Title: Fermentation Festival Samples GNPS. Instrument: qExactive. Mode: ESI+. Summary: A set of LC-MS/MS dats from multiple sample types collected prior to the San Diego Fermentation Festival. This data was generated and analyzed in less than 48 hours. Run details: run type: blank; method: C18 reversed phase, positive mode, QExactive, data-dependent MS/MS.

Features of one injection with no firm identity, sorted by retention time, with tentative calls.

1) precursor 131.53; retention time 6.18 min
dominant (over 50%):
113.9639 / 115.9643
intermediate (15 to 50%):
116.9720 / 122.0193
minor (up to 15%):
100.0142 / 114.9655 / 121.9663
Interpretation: Likely inorganic or metal-containing ion. (p = 0.80)

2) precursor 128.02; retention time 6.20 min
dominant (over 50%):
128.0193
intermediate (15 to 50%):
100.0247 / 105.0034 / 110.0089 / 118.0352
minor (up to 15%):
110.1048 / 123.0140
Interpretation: No confident match or formula.

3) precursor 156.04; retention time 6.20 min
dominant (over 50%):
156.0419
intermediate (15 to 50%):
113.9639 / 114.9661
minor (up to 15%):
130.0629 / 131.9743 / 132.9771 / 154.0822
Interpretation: Likely inorganic or metal-containing ion. (p = 0.80)

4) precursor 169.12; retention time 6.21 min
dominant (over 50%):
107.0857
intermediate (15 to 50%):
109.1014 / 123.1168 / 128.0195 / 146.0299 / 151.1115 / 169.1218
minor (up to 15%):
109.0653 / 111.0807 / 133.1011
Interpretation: Not annotated.

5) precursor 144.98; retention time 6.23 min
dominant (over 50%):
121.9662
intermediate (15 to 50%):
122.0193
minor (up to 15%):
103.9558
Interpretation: Likely inorganic or metal-containing ion. This scan alone may not settle the call. (p = 0.60)

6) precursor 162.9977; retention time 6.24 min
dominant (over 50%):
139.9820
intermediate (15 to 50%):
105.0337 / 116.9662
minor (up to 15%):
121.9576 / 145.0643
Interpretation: Likely inorganic or metal-containing ion. (p = 0.80)

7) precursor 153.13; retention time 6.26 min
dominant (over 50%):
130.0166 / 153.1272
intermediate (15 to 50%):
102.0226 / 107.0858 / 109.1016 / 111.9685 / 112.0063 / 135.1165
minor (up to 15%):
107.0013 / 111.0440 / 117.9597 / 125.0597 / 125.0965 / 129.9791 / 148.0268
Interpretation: Unassigned.

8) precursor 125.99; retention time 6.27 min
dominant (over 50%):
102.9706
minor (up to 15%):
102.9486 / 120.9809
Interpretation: Likely inorganic or metal-containing ion. (p = 0.80)

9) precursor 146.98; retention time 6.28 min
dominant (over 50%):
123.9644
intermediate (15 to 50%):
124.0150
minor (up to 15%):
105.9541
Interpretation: Likely inorganic or metal-containing ion. This scan alone may not settle the call. (p = 0.67)

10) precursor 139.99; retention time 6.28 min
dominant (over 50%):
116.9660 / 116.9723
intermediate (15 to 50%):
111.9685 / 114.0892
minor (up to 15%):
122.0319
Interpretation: Likely inorganic or metal-containing ion. (p = 0.80)

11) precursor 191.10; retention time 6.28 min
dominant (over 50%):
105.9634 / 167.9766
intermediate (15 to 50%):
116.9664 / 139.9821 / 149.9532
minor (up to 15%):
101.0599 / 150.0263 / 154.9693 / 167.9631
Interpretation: Likely inorganic or metal-containing ion. This scan alone may not settle the call. (p = 0.77)

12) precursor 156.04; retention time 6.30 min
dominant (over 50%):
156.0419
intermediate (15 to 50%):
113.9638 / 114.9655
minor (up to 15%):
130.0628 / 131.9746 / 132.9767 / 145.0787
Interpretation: Likely inorganic or metal-containing ion. (p = 0.80)

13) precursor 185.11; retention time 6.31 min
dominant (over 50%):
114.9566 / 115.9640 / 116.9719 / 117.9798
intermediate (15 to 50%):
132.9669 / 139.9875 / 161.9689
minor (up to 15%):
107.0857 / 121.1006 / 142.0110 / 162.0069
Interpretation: Likely inorganic or metal-containing ion. (p = 0.80)

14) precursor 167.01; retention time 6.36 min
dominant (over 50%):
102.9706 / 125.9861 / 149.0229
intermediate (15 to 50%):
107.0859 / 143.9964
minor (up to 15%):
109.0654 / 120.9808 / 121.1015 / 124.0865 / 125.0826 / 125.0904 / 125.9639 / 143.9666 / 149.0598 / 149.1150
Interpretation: Likely calcium adduct ion: CaC3H8N2O2Na+. (p = 0.69)

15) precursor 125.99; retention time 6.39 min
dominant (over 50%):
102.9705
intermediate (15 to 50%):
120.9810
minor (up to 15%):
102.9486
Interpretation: Likely inorganic or metal-containing ion. (p = 0.80)
